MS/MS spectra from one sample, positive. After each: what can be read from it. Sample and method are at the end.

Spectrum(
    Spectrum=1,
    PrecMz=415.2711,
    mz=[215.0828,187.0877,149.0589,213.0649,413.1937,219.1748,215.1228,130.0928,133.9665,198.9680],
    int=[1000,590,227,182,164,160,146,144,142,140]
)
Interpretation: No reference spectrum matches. No formula scored well. tR 5.8 min.

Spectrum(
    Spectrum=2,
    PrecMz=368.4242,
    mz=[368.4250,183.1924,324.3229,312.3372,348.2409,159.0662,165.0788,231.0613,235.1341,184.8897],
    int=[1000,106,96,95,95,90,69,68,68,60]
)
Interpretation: Tentative composition C25H54N+. A better scan would help confirm this. tR 11.5 min.

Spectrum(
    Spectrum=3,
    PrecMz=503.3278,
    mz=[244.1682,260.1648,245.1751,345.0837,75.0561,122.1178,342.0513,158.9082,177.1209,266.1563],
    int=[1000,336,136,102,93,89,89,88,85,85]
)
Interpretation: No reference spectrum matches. No formula scored well. Small ions: 75.0561 C2H7N2O+. tR 5.5 min.

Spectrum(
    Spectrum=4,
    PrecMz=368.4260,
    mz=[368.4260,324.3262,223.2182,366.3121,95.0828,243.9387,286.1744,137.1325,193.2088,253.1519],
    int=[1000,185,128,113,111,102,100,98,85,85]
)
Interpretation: Tentative composition C25H54N+. A better scan would help confirm this. tR 9.9 min.

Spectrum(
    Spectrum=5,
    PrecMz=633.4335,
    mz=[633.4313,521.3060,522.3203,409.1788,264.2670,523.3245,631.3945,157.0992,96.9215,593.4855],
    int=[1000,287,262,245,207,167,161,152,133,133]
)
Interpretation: Tentative composition C35H62NaO8+. This ion alone may not settle the call. tR 10.8 min.

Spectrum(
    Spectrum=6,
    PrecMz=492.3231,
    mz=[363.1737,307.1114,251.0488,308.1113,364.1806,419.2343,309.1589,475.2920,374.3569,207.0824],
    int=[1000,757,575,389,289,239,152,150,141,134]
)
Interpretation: Tentative composition C30H42N3O3+. tR 8.2 min.

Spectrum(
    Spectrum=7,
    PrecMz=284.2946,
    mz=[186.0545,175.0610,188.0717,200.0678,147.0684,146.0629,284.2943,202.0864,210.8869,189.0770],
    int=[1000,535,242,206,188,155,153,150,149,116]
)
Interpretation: Tentative composition C18H38NO+. Some main peaks are unassigned, so the spectrum may be mixed. tR 9.3 min.

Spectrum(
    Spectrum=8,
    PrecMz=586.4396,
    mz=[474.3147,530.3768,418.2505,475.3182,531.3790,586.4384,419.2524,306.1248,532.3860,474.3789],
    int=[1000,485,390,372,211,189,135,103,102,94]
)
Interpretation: Ion C36H61NO3P+, likely [M+H]+ of C36H60NO3P; structure open. Likely class: Benzene and substituted derivatives. Confidence 0.79. tR 11.7 min.
Possible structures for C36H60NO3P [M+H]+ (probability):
CCCCN(CCCC)P(=O)(Oc1ccc(C(C)(C)C)cc1C(C)(C)C)Oc1ccc(C(C)(C)C)cc1C(C)(C)C (in silico) 0.11
CC(C)(C)c1cc(C(C)(C)C)c(OP(N)(=O)Oc2c(C(C)(C)C)cc(C(C)(C)C)cc2C(C)(C)C)c(C(C)(C)C)c1 (in silico) 0.03
none of these 0.86
Assigned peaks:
306.1248 = C16H21NO3P+
418.2505 = C24H37NO3P+
474.3147 = C28H45NO3P+
530.3768 = C32H53NO3P+ (C4H8 lost)
586.4384 = precursor

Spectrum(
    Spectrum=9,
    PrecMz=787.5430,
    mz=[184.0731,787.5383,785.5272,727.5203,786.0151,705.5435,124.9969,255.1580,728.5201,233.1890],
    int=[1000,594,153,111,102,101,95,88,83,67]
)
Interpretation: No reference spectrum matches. No formula scored well. Mass differences fit C2H4O2 to 727.5203. tR 10.4 min.

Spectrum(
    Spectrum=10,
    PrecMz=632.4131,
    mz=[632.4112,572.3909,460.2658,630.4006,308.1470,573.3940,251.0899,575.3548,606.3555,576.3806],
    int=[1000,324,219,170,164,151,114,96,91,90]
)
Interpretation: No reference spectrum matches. No formula scored well. Mass differences fit C2H4O2 to 572.3909. tR 9.0 min.

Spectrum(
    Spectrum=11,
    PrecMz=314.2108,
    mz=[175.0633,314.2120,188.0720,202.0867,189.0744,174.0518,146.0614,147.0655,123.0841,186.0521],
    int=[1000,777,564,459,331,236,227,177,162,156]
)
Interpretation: Ion C20H28NO2+, likely [M+H]+ of C20H27NO2; structure open. tR 9.8 min.

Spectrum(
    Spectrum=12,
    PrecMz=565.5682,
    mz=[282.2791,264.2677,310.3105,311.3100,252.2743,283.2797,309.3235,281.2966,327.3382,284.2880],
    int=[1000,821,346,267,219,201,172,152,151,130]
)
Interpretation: Tentatively N-[2-(hexadecanoylamino)ethyl]octadecanamide, CCCCCCCCCCCCCCCCCC(=O)NCCNC(=O)CCCCCCCCCCCCCCC or a related isomer (C36H72N2O2, [M+H]+). A better scan would help confirm this. Confidence 0.60. tR 11.0 min.
Possible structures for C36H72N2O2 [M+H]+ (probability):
N-[2-(hexadecanoylamino)ethyl]octadecanamide, CCCCCCCCCCCCCCCCCC(=O)NCCNC(=O)CCCCCCCCCCCCCCC 0.60
none of these 0.40
Assigned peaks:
264.2677 = C18H34N+
281.2966 = C18H37N2+
282.2791 = C18H36NO+
310.3105 = C20H40NO+
327.3382 = C20H43N2O+

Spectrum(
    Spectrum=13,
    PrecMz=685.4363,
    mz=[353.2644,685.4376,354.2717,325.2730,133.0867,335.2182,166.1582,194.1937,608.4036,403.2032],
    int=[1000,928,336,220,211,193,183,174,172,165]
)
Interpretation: Tentative composition C42H63NaO4P+. This ion alone may not settle the call. tR 8.5 min.

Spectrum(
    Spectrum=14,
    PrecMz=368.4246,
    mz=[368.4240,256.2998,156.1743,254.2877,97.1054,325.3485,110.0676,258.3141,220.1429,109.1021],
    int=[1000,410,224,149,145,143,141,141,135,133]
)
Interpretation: Ion C25H54N+, likely [M]+ of C25H54N; structure open. tR 8.3 min.

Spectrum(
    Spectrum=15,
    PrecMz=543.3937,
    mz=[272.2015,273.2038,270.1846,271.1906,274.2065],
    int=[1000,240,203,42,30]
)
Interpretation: Tentative composition C36H51N2O2+. Confidence 0.82. tR 6.3 min.
Assigned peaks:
270.1846 = C18H24NO+
272.2015 = C18H26NO+

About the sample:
Source given for the study: Homo sapiens
Instrument: maXis
Preparation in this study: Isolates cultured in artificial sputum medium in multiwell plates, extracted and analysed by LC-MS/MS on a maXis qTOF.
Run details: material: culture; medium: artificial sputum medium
Title: CF Strains ASM Media
Keywords: Cystic Fibrosis, isolates, pathogen
